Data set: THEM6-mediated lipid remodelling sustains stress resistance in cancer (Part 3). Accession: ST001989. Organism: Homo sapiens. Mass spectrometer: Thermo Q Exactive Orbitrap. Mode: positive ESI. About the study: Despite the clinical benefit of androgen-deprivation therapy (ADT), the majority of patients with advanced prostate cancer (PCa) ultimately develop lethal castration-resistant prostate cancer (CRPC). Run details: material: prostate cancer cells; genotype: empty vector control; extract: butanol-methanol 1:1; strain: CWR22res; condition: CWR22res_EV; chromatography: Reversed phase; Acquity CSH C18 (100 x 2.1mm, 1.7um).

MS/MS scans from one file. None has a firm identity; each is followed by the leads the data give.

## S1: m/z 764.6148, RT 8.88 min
184.0728 (100) [C5H15NO4P+]
185.2145 (5)
400.2505 (7)
636.0027 (6)
729.2187 (6)
Best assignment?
Tentatively the lipid PC O-34:0;O (C42H86NO8P, [M+H]+).

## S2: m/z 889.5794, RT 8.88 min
73.8744 (16)
128.1436 (16)
163.8624 (16)
341.3041 (50) [C21H41O3+]
629.5504 (100) [C41H73O4+]
Best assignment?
Probably PI 38:3, C47H85O13P, as [M+H]+.

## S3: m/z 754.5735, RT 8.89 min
184.0730 (100) [C5H15NO4P+]
214.9529 (11)
258.0642 (10) [C11H15O5P+•]
417.2090 (11)
548.7383 (10)
613.5141 (19) [C40H69O4+]
What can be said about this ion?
Best ion formula, uncertain: C43H81NO7P+. Likely class: Glycerophospholipids.

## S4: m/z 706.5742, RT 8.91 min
184.0728 (100) [C5H15NO4P+]
706.5720 (7) [C39H81NO7P+ (precursor)]
What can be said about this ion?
Probably PC O-31:0, C39H80NO7P, as [M+H]+.

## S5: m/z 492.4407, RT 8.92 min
107.0488 (85) [C7H7O+]
149.0592 (100) [C9H9O2+]
167.0701 (40) [C9H11O3+]
200.1168 (11)
204.9013 (11)
205.1222 (12) [C13H17O2+]
218.0670 (13)
316.2403 (15)
473.2647 (15)
What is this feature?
[M+NH4]+ of C31H54O3; a weak lead is octadecyl 3-(3-tert-butyl-4-hydroxyphenyl)propanoate, CCCCCCCCCCCCCCCCCCOC(=O)CCc1ccc(O)c(C(C)(C)C)c1 or something close to it. Likely class: Fatty Acyls.
Ranked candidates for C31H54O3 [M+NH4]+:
0.66 octadecyl 3-(3-tert-butyl-4-hydroxyphenyl)propanoate, CCCCCCCCCCCCCCCCCCOC(=O)CCc1ccc(O)c(C(C)(C)C)c1
0.04 tetradecyl 3-(3,5-ditert-butyl-4-hydroxyphenyl)propanoate, CCCCCCCCCCCCCCOC(=O)CCc1cc(C(C)(C)C)c(O)c(C(C)(C)C)c1
0.30 other

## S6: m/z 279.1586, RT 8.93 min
57.0700 (24) [C4H9+]
149.0229 (100) [C8H5O3+]
Identity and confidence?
[M+H]+ of C16H22O4; a weak lead is Dibutyl phthalate, CCCCOC(=O)c1ccccc1C(=O)OCCCC or something close to it. Likely class: Benzene and substituted derivatives.
Ranked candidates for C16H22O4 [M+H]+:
0.52 Dibutyl phthalate, CCCCOC(=O)c1ccccc1C(=O)OCCCC
0.15 Diisobutyl phthalate, CC(C)COC(=O)c1ccccc1C(=O)OCC(C)C
0.33 other

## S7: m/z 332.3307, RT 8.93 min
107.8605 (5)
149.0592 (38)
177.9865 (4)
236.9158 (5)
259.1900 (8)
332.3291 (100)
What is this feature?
Best ion formula, uncertain: C23H42N+.

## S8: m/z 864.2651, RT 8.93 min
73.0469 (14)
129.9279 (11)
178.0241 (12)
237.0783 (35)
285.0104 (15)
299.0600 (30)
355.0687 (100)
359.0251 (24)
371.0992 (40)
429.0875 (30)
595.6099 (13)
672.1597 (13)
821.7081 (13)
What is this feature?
Reads as siloxane background ion.

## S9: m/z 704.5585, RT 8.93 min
184.0727 (100) [C5H15NO4P+]
563.5007 (76) [C36H67O4+]
704.5585 (6) [C39H79NO7P+ (precursor)]
Which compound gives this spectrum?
Probably PC O-31:1, C39H78NO7P, as [M+H]+.

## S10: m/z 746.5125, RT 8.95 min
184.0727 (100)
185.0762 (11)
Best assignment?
Best ion formula, uncertain: C41H74NNaO7P+. Likely class: Glycerophospholipids. This ion alone may not settle the call.

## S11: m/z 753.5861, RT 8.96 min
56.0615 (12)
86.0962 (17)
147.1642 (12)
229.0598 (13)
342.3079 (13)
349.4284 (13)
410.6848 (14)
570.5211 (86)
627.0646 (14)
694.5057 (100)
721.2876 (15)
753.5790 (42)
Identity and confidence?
Ion formula C41H83N2NaO6P+; adduct and structure open. This ion alone may not settle the call.

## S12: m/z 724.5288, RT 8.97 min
67.0542 (6) [C5H7+]
81.0697 (6) [C6H9+]
95.0852 (7) [C7H11+]
119.0852 (6) [C9H11+]
121.1007 (6) [C9H13+]
129.0541 (5) [C6H9O3+]
133.1007 (6) [C10H13+]
135.1163 (5) [C10H15+]
203.1788 (12) [C15H23+]
269.2250 (7) [C20H29+]
279.2669 (8) [C19H35O+]
361.2722 (100) [C23H37O3+]
364.2596 (36) [C18H39NO4P+]
583.5063 (7) [C39H67O3+]
Annotation?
Tentatively the lipid PE O-36:5 (C41H74NO7P, [M+H]+).

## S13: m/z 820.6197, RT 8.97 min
184.0728 (100) [C5H15NO4P+]
820.6237 (6) [C48H87NO7P+ (precursor)]
Annotation?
C48H87NO7P+; most likely C48H86NO7P as [M+H]+. No structure assigned. Likely class: Glycerophospholipids.

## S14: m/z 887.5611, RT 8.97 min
149.0688 (11)
165.9682 (10)
283.0167 (100) [C6H13NaO9P+]
456.0494 (16)
473.6703 (15)
545.8239 (13)
549.5045 (12)
Identity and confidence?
C45H85NaO13P+; most likely C45H85O13P as [M+Na]+. No structure assigned. Likely class: Glycerophospholipids.

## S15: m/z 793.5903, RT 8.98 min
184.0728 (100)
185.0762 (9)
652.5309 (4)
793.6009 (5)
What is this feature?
Tentatively the lipid PC O-38:6 (C46H82NO7P, [M+H]+). The selected precursor is its M+1 isotope peak.

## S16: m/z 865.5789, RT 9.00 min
66.9885 (6)
145.8088 (5)
236.0839 (6)
246.9158 (6)
267.2687 (8) [C18H35O+]
605.5484 (100) [C39H73O4+]
652.0112 (6)
What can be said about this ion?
C45H86O13P+; most likely C45H85O13P as [M+H]+. No structure assigned. Likely class: Glycerophospholipids.

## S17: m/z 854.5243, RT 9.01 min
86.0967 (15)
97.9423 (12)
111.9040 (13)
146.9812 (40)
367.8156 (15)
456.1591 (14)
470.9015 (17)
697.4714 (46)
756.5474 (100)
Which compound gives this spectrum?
Mass differences fit H3PO4 to 756.5474.

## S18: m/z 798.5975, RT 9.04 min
184.0727 (100) [C5H15NO4P+]
798.5919 (7) [C45H85NO8P+ (precursor)]
Which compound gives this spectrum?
Best ion formula, uncertain: C45H85NO8P+.

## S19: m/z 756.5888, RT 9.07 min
86.0961 (8) [C5H12N+]
146.9811 (18)
184.0727 (100) [C5H15NO4P+]
185.0768 (4)
551.4991 (7) [C35H67O4+]
573.4830 (13) [C37H65O4+]
697.4716 (14)
Best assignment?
Best ion formula, uncertain: C43H83NO7P+.

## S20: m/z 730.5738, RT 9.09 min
184.0727 (100) [C5H15NO4P+]
589.5161 (5) [C38H69O4+]
730.5743 (6) [C41H81NO7P+ (precursor)]
Annotation?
Best ion formula, uncertain: C41H81NO7P+.

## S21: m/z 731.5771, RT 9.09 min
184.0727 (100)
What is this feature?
Best ion formula, uncertain: C41H81NO7P+.

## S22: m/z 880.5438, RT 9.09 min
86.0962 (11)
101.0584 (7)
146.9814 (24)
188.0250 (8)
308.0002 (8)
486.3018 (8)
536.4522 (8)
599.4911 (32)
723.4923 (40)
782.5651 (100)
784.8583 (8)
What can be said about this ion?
Mass differences fit H3PO4 to 782.5651.

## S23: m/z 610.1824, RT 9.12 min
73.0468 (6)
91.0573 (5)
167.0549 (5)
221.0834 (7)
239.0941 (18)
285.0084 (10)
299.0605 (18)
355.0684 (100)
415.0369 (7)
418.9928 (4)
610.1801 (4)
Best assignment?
Reads as siloxane background ion.

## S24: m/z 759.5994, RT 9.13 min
184.0728 (100) [C5H15NO4P+]
Identity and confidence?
Best ion formula, uncertain: C42H84N2O7P+.

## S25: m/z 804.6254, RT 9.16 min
184.0728 (100) [C5H15NO4P+]
240.7565 (5)
330.0825 (5)
580.7466 (4)
634.0952 (5)
760.5786 (21)
What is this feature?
Probably PC O-40:5, C48H88NO7P, as [M+H-H2O]+.

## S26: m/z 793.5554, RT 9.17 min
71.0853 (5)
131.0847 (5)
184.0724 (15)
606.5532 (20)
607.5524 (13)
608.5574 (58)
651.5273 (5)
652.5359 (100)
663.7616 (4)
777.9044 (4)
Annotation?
Mass differences fit C2H8NO4P to 652.5359.

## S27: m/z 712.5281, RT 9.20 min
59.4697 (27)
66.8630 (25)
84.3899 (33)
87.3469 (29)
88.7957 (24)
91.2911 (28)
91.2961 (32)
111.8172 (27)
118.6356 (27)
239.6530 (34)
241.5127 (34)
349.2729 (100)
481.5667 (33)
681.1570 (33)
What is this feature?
Best ion formula, uncertain: C40H75NO7P+.

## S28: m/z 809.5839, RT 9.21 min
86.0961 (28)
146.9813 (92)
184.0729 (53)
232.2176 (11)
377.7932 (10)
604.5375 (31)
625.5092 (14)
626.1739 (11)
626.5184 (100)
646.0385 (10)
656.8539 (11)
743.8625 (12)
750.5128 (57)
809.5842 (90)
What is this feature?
Tentatively the lipid PC 36:2 (C44H84NO8P, [M+Na]+). The selected precursor is its M+1 isotope peak.

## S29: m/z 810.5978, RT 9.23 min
184.0728 (100) [C5H15NO4P+]
810.5969 (6) [C46H85NO8P+ (precursor)]
What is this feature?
C46H85NO8P+; most likely C46H84NO8P as [M+H]+. No structure assigned. Likely class: Glycerophospholipids.
